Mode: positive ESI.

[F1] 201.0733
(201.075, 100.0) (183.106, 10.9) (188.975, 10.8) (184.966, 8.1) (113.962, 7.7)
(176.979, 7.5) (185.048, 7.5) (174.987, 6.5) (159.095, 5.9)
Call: Reads as inorganic or metal-containing ion. A better scan would help confirm this. Retention 1.1 min.

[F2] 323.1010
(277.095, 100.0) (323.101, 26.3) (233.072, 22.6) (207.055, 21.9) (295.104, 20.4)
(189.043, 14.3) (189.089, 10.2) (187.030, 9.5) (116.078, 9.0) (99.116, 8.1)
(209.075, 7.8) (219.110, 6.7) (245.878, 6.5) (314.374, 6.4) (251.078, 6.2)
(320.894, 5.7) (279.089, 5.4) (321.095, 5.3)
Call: Neutral losses: CO to 295.104, CH2O2 to 277.095. Tentative composition C18H15N2O4+. A better scan would help confirm this. Retention 1.6 min.
Candidates for C18H14N2O4 [M+H]+, with the chance of each: 12% CC(C(=O)O)N1C(=O)c2ccccc2N2C(=O)c3ccccc3C21 (in silico); 88% other

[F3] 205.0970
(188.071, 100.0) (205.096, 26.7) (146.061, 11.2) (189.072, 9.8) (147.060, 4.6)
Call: Neutral losses: NH3 to 188.071. Likely Tryptophan, NC(Cc1c[nH]c2ccccc12)C(=O)O (C11H12N2O2, [M+H]+). Likely class: Indoles and derivatives. Retention 1.1 min.
Candidates for C11H12N2O2 [M+H]+, with the chance of each: 83% Tryptophan, NC(Cc1c[nH]c2ccccc12)C(=O)O; 17% other

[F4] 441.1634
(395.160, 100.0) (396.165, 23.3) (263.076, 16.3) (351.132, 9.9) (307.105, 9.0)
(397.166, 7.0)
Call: Neutral losses: CH2O2 to 395.160. Ranked ion formulas (unconfirmed): C23H25N2O7+, score 0.56. Top candidate: [M+H]+ of C23H24N2O7. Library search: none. Retention 2.2 min.

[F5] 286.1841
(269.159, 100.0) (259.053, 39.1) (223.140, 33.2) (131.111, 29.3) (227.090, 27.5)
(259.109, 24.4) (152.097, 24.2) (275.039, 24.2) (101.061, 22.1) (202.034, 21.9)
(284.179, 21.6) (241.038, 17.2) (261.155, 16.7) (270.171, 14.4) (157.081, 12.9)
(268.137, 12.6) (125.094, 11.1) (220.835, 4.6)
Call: Neutral losses: NH3 to 269.159. Tentative composition C11H28NO7+. A better scan would help confirm this. Some main peaks are unassigned, so the spectrum may be mixed. Retention 1.2 min.

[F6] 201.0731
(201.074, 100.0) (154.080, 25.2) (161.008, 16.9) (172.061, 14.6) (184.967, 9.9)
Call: Reads as inorganic or metal-containing ion. A better scan would help confirm this. Retention 1.1 min.

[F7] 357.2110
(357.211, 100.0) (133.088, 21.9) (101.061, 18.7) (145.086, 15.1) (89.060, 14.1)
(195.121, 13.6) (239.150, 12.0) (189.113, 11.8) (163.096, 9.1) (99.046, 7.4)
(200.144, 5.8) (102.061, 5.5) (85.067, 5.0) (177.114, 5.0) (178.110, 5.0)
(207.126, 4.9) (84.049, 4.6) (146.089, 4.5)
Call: C15H33O9+; most likely C15H32O9 as [M+H]+. No structure assigned. A better scan would help confirm this. Retention 2.2 min.
Candidates for C15H32O9 [M+H]+, with the chance of each: 16% OCCOCCOCC(COCCOCCO)OCCOCCO; 12% 1,3-bis[2-[2-(2-hydroxyethoxy)ethoxy]ethoxy]propan-2-ol, OCCOCCOCCOCC(O)COCCOCCOCCO; 7% OCCOCCOCC(COCCO)(COCCO)COCCO; 3% OCCOCCOCCOCCOCCOCCOCC(O)CO; 3% COC(O)COCCOCCOCCOCCOCCOCCO; 59% other

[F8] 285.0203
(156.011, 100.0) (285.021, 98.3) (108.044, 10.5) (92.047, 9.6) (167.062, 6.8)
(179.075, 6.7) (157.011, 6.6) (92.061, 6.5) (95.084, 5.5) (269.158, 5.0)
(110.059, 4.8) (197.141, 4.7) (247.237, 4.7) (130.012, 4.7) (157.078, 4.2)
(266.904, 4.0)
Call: [M+H]+ of C10H9ClN4O2S; probably Sulfachloropyridazine, Nc1ccc(S(=O)(=O)Nc2ccc(Cl)nn2)cc1 or a near isomer. Likely class: Benzene and substituted derivatives. A better scan would help confirm this. Retention 2.7 min.
Candidates for C10H9ClN4O2S [M+H]+, with the chance of each: 30% Sulfaclozine, Nc1ccc(S(=O)(=O)Nc2cncc(Cl)n2)cc1; 26% Sulfachloropyridazine, Nc1ccc(S(=O)(=O)Nc2ccc(Cl)nn2)cc1; 44% other

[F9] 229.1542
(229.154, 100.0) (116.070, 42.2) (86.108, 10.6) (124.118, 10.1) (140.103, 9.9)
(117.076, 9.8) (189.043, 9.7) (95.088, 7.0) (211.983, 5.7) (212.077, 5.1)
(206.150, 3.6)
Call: Ion formula C11H21N2O3+; adduct and structure open. A better scan would help confirm this. Retention 1.7 min.

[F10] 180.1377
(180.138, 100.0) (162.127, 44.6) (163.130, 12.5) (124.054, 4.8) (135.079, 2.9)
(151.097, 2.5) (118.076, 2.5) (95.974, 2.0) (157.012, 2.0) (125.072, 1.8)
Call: Neutral losses: H2O to 162.127. Ion formula C11H18NO+; adduct and structure open. A better scan would help confirm this. Retention 1.6 min.

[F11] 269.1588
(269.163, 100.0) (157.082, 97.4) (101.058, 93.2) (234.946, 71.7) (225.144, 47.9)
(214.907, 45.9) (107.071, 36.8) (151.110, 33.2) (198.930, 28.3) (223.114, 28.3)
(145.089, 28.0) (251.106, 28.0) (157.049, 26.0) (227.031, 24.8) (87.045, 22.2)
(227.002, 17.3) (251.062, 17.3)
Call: Tentative composition C11H25O7+. A better scan would help confirm this. Some main peaks are unassigned, so the spectrum may be mixed. Retention 1.5 min.

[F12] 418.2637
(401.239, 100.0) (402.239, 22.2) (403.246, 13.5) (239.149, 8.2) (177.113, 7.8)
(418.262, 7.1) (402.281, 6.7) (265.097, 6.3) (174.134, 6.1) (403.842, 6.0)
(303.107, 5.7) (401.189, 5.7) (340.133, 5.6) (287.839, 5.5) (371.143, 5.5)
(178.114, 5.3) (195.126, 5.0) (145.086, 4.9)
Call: Neutral losses: NH3 to 401.239. C17H40NO10+; most likely C17H36O10 as [M+NH4]+. No structure assigned. Likely class: Glycerolipids. A better scan would help confirm this. Retention 2.4 min.

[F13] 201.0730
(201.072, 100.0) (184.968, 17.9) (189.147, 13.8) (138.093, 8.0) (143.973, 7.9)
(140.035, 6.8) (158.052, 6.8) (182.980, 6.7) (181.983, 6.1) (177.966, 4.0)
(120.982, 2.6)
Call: Reads as inorganic or metal-containing ion. A better scan would help confirm this. Retention 1.7 min.

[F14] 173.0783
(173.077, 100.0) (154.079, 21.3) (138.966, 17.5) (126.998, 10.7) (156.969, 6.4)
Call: Tentative composition C6H14NaO4+. This ion alone may not settle the call. Retention 1.7 min.

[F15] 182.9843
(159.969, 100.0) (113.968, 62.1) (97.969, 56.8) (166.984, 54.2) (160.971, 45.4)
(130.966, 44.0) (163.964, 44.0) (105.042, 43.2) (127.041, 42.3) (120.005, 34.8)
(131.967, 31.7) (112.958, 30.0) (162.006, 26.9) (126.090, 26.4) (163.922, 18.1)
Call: Reads as inorganic or metal-containing ion. A better scan would help confirm this. Retention 1.2 min.

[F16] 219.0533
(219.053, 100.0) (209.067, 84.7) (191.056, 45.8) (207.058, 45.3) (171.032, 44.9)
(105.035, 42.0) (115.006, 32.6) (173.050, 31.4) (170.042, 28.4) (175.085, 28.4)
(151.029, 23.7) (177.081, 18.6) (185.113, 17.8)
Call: Tentative composition C14H7N2O+. Possibly formed in the source. Retention 1.3 min.

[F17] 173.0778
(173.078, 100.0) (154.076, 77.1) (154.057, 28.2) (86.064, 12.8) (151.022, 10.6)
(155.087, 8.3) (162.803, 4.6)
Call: Tentative composition C6H14NaO4+. This ion alone may not settle the call. Some main peaks are unassigned, so the spectrum may be mixed. Retention 1.2 min.

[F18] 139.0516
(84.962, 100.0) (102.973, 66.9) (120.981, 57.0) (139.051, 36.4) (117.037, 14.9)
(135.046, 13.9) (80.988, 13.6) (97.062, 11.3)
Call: Reads as inorganic or metal-containing ion. Retention 1.7 min.

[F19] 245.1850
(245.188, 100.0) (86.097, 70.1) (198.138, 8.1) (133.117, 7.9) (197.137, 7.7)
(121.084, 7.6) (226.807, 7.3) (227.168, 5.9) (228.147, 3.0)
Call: C12H25N2O3+; most likely C12H24N2O3 as [M+H]+. No structure assigned. Likely class: Carboxylic acids and derivatives. A better scan would help confirm this. Retention 2.3 min.
Candidates for C12H24N2O3 [M+H]+, with the chance of each: 16% H-Leu-Ile-OH, CCC(C)C(NC(=O)C(N)CC(C)C)C(=O)O; 8% Leucylleucine, CC(C)CC(N)C(=O)NC(CC(C)C)C(=O)O; 3% H-Ile-Leu-OH, CCC(C)C(N)C(=O)NC(CC(C)C)C(=O)O; 73% other

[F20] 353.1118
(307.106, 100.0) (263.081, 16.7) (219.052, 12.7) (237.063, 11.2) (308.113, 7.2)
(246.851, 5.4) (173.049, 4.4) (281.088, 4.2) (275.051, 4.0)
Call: Neutral losses: CH2O2 to 307.106. Tentative composition C19H17N2O5+. A better scan would help confirm this. Retention 1.4 min.

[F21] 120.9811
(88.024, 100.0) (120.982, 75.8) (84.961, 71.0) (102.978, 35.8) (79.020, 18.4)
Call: Reads as inorganic or metal-containing ion. A better scan would help confirm this. Retention 1.9 min.

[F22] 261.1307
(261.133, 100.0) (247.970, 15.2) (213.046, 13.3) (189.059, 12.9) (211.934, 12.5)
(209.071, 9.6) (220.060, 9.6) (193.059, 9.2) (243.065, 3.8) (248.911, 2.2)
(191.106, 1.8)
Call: Tentative composition C10H22NaO6+. This ion alone may not settle the call. Retention 1.1 min.

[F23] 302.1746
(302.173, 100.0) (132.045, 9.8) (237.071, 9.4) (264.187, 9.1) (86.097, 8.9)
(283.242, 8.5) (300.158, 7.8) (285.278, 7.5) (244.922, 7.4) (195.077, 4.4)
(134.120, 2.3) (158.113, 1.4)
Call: Small ions: 134.120 C6H16NO2+, 86.097 C5H12N+. Often a marker: 86.097 (leucine or isoleucine immonium); isomers are possible. Formula: undetermined. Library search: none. Retention 1.9 min.

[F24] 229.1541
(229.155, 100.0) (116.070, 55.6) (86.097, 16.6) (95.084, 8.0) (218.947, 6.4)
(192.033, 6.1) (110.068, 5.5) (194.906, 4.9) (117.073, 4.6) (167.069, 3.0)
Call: [M+H]+ of C11H20N2O3; a weak lead is H-Ile-Pro-OH, CCC(C)C(N)C(=O)N1CCCC1C(=O)O or something close to it. Likely class: Carboxylic acids and derivatives. A better scan would help confirm this. Retention 1.7 min.
Candidates for C11H20N2O3 [M+H]+, with the chance of each: 34% H-Ile-Pro-OH, CCC(C)C(N)C(=O)N1CCCC1C(=O)O; 8% Leucylproline, CC(C)CC(N)C(=O)N1CCCC1C(=O)O; 58% other

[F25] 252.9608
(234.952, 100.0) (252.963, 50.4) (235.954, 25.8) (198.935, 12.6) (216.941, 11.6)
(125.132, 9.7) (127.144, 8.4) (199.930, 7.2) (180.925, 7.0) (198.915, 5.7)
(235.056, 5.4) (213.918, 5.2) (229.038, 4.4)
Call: Reads as inorganic or metal-containing ion. Retention 1.2 min.

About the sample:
Sample origin: Homo sapiens
Acquired on: maXis
Extract: ethanol-water 1:1
Method: C18 reverse phase, ESI positive, maXis
Material: facial skin swab
Clinical group: healthy
Project: Shiseido skin samples
Tags: skin, beauty products
